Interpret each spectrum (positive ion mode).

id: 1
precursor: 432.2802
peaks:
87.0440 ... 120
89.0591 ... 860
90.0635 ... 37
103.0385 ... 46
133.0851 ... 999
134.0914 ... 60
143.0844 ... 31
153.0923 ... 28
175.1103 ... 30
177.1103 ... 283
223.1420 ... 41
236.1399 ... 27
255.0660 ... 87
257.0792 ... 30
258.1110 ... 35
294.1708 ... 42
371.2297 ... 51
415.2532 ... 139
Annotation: Precursor loses NH3 to 415.2532. Likely Nonaethylene glycol, OCCOCCOCCOCCOCCOCCOCCOCCOCCO (C18H38O10, [M+NH4]+). Likely class: Organooxygen compounds. Estimated probability 0.85. It comes off at 2.9 min.
Possible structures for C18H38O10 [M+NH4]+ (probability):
  0.85 Nonaethylene glycol, OCCOCCOCCOCCOCCOCCOCCOCCOCCO
  0.15 not listed

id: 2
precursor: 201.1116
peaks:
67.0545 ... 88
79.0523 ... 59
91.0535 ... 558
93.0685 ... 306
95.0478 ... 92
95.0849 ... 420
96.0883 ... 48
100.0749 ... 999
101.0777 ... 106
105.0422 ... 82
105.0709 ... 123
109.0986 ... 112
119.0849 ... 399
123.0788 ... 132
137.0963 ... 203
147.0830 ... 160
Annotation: Precursor loses CH2O2 + H2O to 137.0963. Composition C10H17O4+; not identified further. This ion alone may not settle the call. Estimated probability 0.98. It comes off at 3.0 min.

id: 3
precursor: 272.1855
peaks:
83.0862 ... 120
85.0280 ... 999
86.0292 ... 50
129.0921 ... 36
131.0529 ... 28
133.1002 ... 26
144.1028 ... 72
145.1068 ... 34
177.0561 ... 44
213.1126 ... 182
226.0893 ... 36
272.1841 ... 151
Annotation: Composition C14H26NO4+; not identified further. Likely class: Fatty Acyls. A better scan would help confirm this. Estimated probability 0.97. It comes off at 3.0 min.

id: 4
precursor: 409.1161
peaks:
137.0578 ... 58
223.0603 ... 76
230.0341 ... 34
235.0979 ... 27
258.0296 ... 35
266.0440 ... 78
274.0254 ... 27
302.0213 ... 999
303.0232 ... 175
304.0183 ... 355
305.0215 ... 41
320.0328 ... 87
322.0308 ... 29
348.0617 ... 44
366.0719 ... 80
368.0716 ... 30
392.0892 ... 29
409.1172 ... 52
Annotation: Ion formula probably C19H22ClN2O6+. Some main peaks are unassigned, so the spectrum may be mixed. It comes off at 3.0 min.

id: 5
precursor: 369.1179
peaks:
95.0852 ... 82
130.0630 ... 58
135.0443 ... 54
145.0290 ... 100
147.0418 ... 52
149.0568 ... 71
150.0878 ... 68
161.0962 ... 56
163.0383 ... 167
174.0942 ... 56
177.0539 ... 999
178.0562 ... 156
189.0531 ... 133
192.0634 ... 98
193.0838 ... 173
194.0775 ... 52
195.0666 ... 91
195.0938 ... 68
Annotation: Precursor loses C6H12O6 to 189.0531. [M+H]+ of C17H20O9; probably 3-O-Feruloylquinic acid, COc1cc(C=CC(=O)OC2CC(O)(C(=O)O)CC(O)C2O)ccc1O or a near isomer. Likely class: Organooxygen compounds. Estimated probability 0.73. It comes off at 3.0 min.
Possible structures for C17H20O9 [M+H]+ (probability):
  0.49 3-O-Feruloylquinic acid, COc1cc(C=CC(=O)OC2CC(O)(C(=O)O)CC(O)C2O)ccc1O
  0.13 Methyl chlorogenate, COC(=O)C1(O)CC(O)C(O)C(OC(=O)C=Cc2ccc(O)c(O)c2)C1
  0.12 COc1ccc(C=CC(=O)OC2CC(O)(C(=O)O)CC(O)C2O)cc1O
  0.08 COc1ccc(C=CC(=O)OC2C(O)CC(O)(C(=O)O)CC2O)cc1O
  0.18 not listed

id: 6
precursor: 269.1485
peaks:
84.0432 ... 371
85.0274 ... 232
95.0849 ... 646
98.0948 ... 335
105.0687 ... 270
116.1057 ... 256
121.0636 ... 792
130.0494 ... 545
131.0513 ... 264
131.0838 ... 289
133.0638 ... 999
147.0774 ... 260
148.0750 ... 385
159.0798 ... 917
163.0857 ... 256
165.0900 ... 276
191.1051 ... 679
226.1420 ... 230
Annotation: Precursor loses HNCO to 226.1420. Ion formula probably C13H21N2O4+. A better scan would help confirm this. Estimated probability 0.67. It comes off at 3.1 min.

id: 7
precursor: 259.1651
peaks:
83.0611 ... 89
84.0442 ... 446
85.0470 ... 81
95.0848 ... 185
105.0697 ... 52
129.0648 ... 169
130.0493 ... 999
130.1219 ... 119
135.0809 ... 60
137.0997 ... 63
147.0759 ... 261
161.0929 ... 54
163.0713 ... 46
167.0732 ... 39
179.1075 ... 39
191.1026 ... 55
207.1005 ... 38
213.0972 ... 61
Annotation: Precursor loses C5H7NO3 to 130.1219. Peaks explained: 130.0493 C5H8NO3+, 84.0442 C4H6NO+. Tentatively 4-methylhexanoylglutamine, CCC(C)CCC(=O)NC(CCC(N)=O)C(=O)O or a related isomer (C12H22N2O4, [M+H]+). Likely class: Carboxylic acids and derivatives. Estimated probability 0.52. It comes off at 3.2 min.
Possible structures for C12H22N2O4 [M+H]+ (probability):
  0.30 Gln-C7:0, CCCCCCC(=O)NC(CCC(N)=O)C(=O)O
  0.14 4-methylhexanoylglutamine, CCC(C)CCC(=O)NC(CCC(N)=O)C(=O)O
  0.04 CC(C)CCCC(=O)NC(CCC(N)=O)C(=O)O (in silico)
  0.52 not listed

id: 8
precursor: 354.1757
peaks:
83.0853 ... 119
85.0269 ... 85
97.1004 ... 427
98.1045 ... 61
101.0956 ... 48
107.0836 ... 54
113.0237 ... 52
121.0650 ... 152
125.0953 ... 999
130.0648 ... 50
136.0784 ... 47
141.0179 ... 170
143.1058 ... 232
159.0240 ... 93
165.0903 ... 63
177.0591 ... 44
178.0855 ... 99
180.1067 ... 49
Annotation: Ion formula probably C14H28NO9+. Estimated probability 0.70. It comes off at 3.2 min.

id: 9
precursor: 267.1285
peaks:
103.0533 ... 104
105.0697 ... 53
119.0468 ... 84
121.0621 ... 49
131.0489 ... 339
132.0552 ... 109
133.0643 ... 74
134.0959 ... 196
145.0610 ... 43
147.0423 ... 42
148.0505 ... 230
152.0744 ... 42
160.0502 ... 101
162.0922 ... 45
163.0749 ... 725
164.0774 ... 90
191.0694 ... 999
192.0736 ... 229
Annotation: Fragments with one fitting formula: 134.0959 C9H12N+. It comes off at 3.3 min.

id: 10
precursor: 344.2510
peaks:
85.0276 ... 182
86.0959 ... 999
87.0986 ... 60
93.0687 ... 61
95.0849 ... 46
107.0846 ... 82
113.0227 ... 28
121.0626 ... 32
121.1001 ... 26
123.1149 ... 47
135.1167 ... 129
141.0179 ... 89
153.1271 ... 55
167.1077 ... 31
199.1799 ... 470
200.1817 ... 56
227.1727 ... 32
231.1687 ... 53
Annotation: Fragments with one fitting formula: 141.0179 C6H5O4+, 135.1167 C10H15+, 107.0846 C8H11+, 93.0687 C7H9+, 86.0959 C5H12N+, 85.0276 C4H5O2+. Possible markers: 86.0959 (leucine or isoleucine immonium). It comes off at 3.5 min.

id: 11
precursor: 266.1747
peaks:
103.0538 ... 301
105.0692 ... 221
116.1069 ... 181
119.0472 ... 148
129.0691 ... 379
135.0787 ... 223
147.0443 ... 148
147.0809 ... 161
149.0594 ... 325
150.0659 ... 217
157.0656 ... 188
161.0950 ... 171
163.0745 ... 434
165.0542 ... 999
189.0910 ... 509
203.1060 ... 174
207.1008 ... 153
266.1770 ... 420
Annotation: Precursor loses C3H9N to 207.1008. Fragments: 189.0910 C12H13O2+, 165.0542 C9H9O3+, 163.0745 C10H11O2+. [M+H]+ of C15H23NO3; probably oxprenolol, C=CCOc1ccccc1OCC(O)CNC(C)C or a near isomer. Estimated probability 0.72. It comes off at 3.5 min.
Possible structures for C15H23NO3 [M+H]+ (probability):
  0.43 oxprenolol, C=CCOc1ccccc1OCC(O)CNC(C)C
  0.12 4-Hydroxy-alprenolol, C=CCc1cc(O)ccc1OCC(O)CNC(C)C
  0.45 not listed

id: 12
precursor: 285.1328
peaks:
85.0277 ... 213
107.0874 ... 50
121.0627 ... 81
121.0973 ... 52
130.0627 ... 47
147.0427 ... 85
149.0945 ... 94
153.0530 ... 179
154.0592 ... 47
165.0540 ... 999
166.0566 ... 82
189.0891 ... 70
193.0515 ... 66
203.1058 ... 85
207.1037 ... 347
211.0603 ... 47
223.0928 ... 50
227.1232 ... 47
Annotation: Likely formula C14H20O6 ([M+H]+, ion C14H21O6+). A better scan would help confirm this. Estimated probability 0.80. It comes off at 3.5 min.

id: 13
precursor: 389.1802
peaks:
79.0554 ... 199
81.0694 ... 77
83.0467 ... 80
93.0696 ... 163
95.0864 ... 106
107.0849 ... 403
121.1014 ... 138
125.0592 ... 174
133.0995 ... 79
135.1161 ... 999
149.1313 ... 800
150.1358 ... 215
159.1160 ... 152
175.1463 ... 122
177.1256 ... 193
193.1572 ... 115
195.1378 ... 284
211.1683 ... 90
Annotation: Main product ions: 195.1378 C12H19O2+, 177.1256 C12H17O+, 149.1313 C11H17+, 135.1161 C10H15+, 125.0592 C7H9O2+, 107.0849 C8H11+. Ion formula probably C18H29O9+. Estimated probability 0.90. It comes off at 3.6 min.

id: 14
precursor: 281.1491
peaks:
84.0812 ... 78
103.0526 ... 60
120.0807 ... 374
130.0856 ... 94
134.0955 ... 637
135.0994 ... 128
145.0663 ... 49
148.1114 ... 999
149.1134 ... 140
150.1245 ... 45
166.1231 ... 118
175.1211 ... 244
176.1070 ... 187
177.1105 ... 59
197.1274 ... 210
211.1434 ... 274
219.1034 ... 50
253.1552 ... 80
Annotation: Likely formula C14H20N2O4 ([M+H]+, ion C14H21N2O4+). Estimated probability 0.81. It comes off at 3.6 min.
Possible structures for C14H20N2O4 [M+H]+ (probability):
  0.17 CC(=O)NC(CCCCn1c(C)ccc1C=O)C(=O)O (in silico)
  0.83 not listed

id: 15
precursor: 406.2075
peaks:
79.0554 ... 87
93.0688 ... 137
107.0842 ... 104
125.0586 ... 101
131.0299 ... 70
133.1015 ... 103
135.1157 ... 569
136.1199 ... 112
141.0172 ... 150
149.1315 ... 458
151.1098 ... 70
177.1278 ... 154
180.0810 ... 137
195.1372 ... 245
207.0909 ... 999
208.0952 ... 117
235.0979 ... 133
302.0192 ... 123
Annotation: Assigned ions: 195.1372 C12H19O2+, 149.1315 C11H17+, 135.1157 C10H15+. Likely formula C18H28O9 ([M+NH4]+, ion C18H32NO9+). Estimated probability 0.97. It comes off at 3.6 min.

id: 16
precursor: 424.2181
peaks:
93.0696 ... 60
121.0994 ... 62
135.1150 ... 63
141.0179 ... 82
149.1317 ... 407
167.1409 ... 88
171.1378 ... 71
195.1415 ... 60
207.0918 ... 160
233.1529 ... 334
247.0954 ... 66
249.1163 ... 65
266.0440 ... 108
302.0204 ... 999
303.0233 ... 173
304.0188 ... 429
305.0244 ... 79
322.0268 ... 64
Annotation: Ion formula probably C18H34NO10+. This ion alone may not settle the call. Some main peaks are unassigned, so the spectrum may be mixed. It comes off at 3.6 min.

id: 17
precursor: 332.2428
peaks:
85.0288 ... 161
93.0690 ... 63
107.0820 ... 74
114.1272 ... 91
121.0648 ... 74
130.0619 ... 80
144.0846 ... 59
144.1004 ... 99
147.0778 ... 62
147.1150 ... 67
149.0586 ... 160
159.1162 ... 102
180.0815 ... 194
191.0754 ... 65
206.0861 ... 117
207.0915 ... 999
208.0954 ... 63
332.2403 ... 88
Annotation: Composition C17H34NO5+; not identified further. A better scan would help confirm this. Some main peaks are unassigned, so the spectrum may be mixed. It comes off at 3.7 min.

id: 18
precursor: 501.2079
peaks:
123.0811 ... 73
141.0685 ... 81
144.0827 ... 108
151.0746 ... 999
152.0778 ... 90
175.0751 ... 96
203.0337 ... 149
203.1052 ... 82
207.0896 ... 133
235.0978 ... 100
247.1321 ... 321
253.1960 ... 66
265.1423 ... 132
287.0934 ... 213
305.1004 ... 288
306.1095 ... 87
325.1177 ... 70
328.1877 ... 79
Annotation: Likely metal adduct ion. Estimated probability 0.56. It comes off at 3.7 min.

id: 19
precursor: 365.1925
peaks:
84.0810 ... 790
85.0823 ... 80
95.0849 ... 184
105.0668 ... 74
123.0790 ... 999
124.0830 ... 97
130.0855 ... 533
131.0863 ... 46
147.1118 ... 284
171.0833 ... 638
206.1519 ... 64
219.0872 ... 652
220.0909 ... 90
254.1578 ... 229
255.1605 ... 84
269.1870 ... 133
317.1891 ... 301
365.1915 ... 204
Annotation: Precursor loses CH4S to 317.1891. Likely formula C16H32N2O3S2 ([M+H]+, ion C16H33N2O3S2+). Likely class: Carboxylic acids and derivatives. Estimated probability 0.77. It comes off at 3.7 min.
Possible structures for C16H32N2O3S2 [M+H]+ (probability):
  0.18 CSCCC(CCCCC(=O)NCCCCC(N)C(=O)O)SC (in silico)
  0.82 not listed

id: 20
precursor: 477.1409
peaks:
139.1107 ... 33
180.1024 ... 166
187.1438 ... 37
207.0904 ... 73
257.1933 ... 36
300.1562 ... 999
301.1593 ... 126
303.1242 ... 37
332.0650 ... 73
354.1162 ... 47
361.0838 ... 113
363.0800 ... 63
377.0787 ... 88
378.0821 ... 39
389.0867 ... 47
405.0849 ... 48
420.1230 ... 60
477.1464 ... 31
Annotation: Ion formula probably C22H23ClN6NaO3+. This ion alone may not settle the call. It comes off at 3.8 min.

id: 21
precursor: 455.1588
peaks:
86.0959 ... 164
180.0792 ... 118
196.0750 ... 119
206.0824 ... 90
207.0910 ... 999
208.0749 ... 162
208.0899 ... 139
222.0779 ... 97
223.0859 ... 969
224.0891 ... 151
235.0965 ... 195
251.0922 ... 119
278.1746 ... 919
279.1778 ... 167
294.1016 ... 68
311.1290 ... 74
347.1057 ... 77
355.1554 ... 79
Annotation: Likely formula C22H23ClN6O3 ([M+H]+, ion C22H24ClN6O3+). Likely class: Azoles. A better scan would help confirm this. Estimated probability 0.82. It comes off at 3.8 min.
Possible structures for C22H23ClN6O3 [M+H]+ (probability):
  0.14 CC(O)CC(O)c1nc(Cl)c(CO)n1Cc1ccc(-c2ccccc2-c2nn[nH]n2)cc1 (in silico)
  0.86 not listed

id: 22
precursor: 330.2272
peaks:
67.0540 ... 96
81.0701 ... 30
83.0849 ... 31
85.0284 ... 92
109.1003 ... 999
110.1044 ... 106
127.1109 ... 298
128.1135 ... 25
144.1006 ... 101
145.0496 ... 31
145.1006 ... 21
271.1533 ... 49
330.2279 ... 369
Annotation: Main product ions: 271.1533 C14H23O5+, 144.1006 C7H14NO2+, 127.1109 C8H15O+, 109.1003 C8H13+, 85.0284 C4H5O2+, 67.0540 C5H7+. Likely formula C17H31NO5 ([M+H]+, ion C17H32NO5+). Estimated probability 0.89. It comes off at 3.8 min.

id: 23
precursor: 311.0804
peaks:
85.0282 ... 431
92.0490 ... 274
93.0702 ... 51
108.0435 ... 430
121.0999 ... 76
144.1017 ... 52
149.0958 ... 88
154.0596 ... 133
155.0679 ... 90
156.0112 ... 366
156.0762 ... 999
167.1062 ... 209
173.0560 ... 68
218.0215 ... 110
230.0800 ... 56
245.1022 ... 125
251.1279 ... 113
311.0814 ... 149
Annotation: Fragment formulas: 156.0762 C6H10N3O2+, 85.0282 C4H5O2+. Tentatively Sulfadimethoxine, COc1cc(NS(=O)(=O)c2ccc(N)cc2)nc(OC)n1 (C12H14N4O4S, [M+H]+). Likely class: Benzene and substituted derivatives. Estimated probability 0.58. It comes off at 3.8 min.
Possible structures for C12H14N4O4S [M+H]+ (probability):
  0.58 Sulfadimethoxine, COc1cc(NS(=O)(=O)c2ccc(N)cc2)nc(OC)n1
  0.15 sulphamoprine, COc1cc(OC)nc(NS(=O)(=O)c2ccc(N)cc2)n1
  0.10 Sulfadoxine, COc1ncnc(NS(=O)(=O)c2ccc(N)cc2)c1OC
  0.17 not listed

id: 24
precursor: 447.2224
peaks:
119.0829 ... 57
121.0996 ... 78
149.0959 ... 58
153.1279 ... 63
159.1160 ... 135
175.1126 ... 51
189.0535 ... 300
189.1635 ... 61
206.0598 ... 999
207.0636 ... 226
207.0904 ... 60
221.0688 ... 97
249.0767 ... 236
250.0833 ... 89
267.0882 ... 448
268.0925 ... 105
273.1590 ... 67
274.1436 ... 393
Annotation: Composition C21H35O10+; not identified further. A better scan would help confirm this. Some main peaks are unassigned, so the spectrum may be mixed. It comes off at 3.8 min.

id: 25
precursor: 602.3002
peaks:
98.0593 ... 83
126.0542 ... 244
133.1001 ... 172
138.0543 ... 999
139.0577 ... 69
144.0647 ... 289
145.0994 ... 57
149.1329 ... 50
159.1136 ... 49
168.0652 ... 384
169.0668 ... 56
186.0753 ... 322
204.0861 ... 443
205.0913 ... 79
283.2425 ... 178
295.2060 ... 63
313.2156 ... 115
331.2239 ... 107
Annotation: Ion formula probably C29H48NO10S+. Estimated probability 0.61. It comes off at 3.9 min.

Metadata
Sample origin: Homo sapiens
Instrument: maXis
Material: urine
Treatment: flash freeze
Study: Urine Storage Study 5.16.22
Keywords: Human, Urine, Metabolomics, Storage Study
MassIVE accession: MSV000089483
